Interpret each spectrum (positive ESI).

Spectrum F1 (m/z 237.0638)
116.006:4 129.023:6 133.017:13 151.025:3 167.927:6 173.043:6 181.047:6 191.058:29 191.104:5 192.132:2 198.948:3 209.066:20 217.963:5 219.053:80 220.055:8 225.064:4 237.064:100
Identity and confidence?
Reads as metal adduct ion. Confidence 0.87. It comes off at 264 s.

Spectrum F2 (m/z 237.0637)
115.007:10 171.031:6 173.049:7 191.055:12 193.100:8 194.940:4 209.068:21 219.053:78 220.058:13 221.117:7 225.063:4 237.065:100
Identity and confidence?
Reads as metal adduct ion. A better scan would help confirm this. Confidence 0.85. It comes off at 269 s.

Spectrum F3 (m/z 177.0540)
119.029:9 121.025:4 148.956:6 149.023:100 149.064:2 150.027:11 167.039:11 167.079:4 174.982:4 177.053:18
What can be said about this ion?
Ion formula C10H9O3+; adduct and structure open. A better scan would help confirm this. Confidence 0.98. It comes off at 281 s.
Annotated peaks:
  149.023 C8H5O3+ (C2H4 lost)
Ranked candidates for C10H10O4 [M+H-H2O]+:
  Monoethyl phthalate, CCOC(=O)c1ccccc1C(=O)O: 0.32
  not listed: 0.68

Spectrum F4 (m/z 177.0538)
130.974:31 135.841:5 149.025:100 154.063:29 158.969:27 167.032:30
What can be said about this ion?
Ion formula C10H9O3+; adduct and structure open. A better scan would help confirm this. It comes off at 283 s.

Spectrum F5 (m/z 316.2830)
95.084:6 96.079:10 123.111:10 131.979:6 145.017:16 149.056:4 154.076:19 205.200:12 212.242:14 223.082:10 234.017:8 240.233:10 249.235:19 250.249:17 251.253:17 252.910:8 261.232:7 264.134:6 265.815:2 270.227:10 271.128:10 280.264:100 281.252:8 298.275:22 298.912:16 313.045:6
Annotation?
Best ion formula, uncertain: C18H38NO3+. It comes off at 287 s.

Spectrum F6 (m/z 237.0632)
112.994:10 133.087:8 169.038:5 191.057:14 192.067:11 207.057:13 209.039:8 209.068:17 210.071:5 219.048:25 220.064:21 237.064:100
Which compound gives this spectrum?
Reads as metal adduct ion. A better scan would help confirm this. Confidence 0.85. It comes off at 291 s.

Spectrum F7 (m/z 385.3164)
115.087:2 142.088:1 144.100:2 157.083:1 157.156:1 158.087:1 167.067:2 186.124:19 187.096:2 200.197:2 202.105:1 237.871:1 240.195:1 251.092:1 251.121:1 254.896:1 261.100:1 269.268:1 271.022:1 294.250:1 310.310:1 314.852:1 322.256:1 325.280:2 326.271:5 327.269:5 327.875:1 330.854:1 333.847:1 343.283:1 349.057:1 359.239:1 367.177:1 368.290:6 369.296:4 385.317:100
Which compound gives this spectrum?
[M+H]+ of C20H40N4O3; probably Ethyl lauroyl arginate, CCCCCCCCCCCC(=O)NC(CCCN=C(N)N)C(=O)OCC or a near isomer. A better scan would help confirm this. Confidence 0.74. It comes off at 301 s.
Annotated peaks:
  385.317 C20H41N4O3+ precursor
  368.290 C20H38N3O3+ (NH3 lost)
  326.271 C19H36NO3+ (CH5N3 lost)
  269.268 C15H33N4+
  240.195 C14H26NO2+
  186.124 C8H16N3O2+
  142.088 C7H12NO2+
  115.087 C5H11N2O+
Ranked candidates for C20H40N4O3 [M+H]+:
  Ethyl lauroyl arginate, CCCCCCCCCCCC(=O)NC(CCCN=C(N)N)C(=O)OCC: 0.74
  not listed: 0.26

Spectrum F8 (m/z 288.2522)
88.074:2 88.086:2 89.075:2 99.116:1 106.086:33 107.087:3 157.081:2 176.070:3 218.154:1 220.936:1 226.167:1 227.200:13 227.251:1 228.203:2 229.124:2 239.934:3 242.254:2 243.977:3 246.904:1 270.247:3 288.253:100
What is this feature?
Tentatively Lauryl diethanolamide, CCCCCCCCCCCC(=O)N(CCO)CCO or a related isomer (C16H33NO3, [M+H]+). A better scan would help confirm this. Confidence 0.56. It comes off at 315 s.
Annotated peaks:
  288.253 C16H34NO3+ precursor
  227.200 C14H27O2+ (C2H7NO lost)
  106.086 C4H12NO2+
Ranked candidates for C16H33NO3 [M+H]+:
  Lauryl diethanolamide, CCCCCCCCCCCC(=O)N(CCO)CCO: 0.31
  not listed: 0.69

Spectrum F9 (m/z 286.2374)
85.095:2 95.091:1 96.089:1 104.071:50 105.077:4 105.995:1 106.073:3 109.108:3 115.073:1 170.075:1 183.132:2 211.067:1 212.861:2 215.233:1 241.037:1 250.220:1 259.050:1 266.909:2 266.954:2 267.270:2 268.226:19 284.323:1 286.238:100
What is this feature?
Ion C16H32NO3+, likely [M+H]+ of C16H31NO3; structure open. A better scan would help confirm this. Confidence 0.71. It comes off at 347 s.
Annotated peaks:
  286.238 C16H32NO3+ precursor
  268.226 C16H30NO2+ (H2O lost)
  104.071 C4H10NO2+
Ranked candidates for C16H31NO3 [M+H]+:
  3-[dodecanoyl(methyl)amino]propanoic acid, CCCCCCCCCCCC(=O)N(C)CCC(=O)O: 0.13
  3-(dodecanoylamino)-2-methylpropanoic acid, CCCCCCCCCCCC(=O)NCC(C)C(=O)O: 0.08
  not listed: 0.79

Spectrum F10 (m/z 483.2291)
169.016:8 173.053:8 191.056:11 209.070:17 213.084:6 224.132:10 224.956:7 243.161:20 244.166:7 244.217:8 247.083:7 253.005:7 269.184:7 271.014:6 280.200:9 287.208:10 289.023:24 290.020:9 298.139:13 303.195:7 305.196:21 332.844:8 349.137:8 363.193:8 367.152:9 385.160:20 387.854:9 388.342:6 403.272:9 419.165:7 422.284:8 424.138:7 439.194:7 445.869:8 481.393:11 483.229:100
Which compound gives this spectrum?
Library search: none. Formula: undetermined. Precursor loses SO3 to 403.272. It comes off at 351 s.

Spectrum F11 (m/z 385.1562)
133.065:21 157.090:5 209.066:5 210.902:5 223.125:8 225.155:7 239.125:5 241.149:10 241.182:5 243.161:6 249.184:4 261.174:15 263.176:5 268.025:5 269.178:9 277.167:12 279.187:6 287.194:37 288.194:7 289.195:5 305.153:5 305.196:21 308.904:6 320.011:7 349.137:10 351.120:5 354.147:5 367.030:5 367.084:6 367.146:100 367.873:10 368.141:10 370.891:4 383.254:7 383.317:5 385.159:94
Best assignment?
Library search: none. Formula: undetermined. Precursor loses H2O to 367.146, 2 H2O to 349.137, SO3 to 305.196. It comes off at 353 s.

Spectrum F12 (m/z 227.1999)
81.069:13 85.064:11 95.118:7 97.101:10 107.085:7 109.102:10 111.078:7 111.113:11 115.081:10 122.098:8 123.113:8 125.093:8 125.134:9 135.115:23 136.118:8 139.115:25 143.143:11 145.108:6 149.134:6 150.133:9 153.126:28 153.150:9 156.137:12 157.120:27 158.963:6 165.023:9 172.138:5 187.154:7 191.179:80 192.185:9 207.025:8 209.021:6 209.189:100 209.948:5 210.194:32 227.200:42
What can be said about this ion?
Tentatively delta-Tetradecalactone, CCCCCCCCCC1CCCC(=O)O1 or a related isomer (C14H26O2, [M+H]+). Confidence 0.51. It comes off at 392 s.
Annotated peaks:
  227.200 C14H27O2+ precursor
  209.189 C14H25O+ (H2O lost)
  191.179 C14H23+ (2 H2O lost)
  153.126 C10H17O+ (C4H10O lost)
  149.134 C11H17+ (C3H10O2 lost)
  143.143 C9H19O+ (C5H8O lost)
  125.134 C9H17+
  109.102 C8H13+
  107.085 C8H11+
  97.101 C7H13+
  85.064 C5H9O+
  81.069 C6H9+
Ranked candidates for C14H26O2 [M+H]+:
  delta-Tetradecalactone, CCCCCCCCCC1CCCC(=O)O1: 0.36
  gamma-Tetradecalactone, CCCCCCCCCCC1CCC(=O)O1: 0.07
  8-heptyloxocan-2-one, CCCCCCCC1CCCCCC(=O)O1: 0.04
  not listed: 0.53

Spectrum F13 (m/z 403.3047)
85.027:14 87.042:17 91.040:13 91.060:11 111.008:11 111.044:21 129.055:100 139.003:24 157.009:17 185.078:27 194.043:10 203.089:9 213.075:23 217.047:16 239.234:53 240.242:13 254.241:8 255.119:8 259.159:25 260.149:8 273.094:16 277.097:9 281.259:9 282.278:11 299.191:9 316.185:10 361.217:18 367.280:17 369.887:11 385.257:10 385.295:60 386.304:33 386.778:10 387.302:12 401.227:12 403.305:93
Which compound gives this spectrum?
Best ion formula, uncertain: C22H43O6+. It comes off at 406 s.

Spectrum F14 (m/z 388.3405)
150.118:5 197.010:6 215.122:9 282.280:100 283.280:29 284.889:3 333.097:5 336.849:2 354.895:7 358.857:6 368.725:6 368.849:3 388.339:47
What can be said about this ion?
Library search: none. Ranked ion formulas (unconfirmed): C22H46NO4+, score 0.11. It comes off at 407 s.

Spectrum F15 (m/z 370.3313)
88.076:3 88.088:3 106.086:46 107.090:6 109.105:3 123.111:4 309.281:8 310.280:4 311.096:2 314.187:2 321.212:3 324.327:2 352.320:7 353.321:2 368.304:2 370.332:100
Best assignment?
A weak lead: FA 18:1 amide of diethanolamine, C22H43NO3, [M+H]+. Confidence 0.70. It comes off at 409 s.
Annotated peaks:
  370.332 C22H44NO3+ precursor
  352.320 C22H42NO2+ (H2O lost)
  324.327 C21H42NO+ (CH2O2 lost)
  309.281 C20H37O2+ (C2H7NO lost)
  106.086 C4H12NO2+
  88.076 C4H10NO+

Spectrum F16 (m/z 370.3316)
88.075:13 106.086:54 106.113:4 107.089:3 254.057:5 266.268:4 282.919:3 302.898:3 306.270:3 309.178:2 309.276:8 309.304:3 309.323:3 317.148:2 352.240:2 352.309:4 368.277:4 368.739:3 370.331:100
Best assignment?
Ion formula C22H44NO3+; adduct and structure open. A better scan would help confirm this. Confidence 0.96. It comes off at 409 s.
Annotated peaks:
  370.331 C22H44NO3+ precursor
  309.276 C20H37O2+ (C2H7NO lost)
  106.086 C4H12NO2+
  88.075 C4H10NO+

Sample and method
Source: Homo sapiens
Instrument: maXis
Clinical group: healthy
Extract: ethanol-water 1:1
Method: C18 reverse phase, ESI positive, maXis
Material: facial skin swab
Dataset: Shiseido skin samples
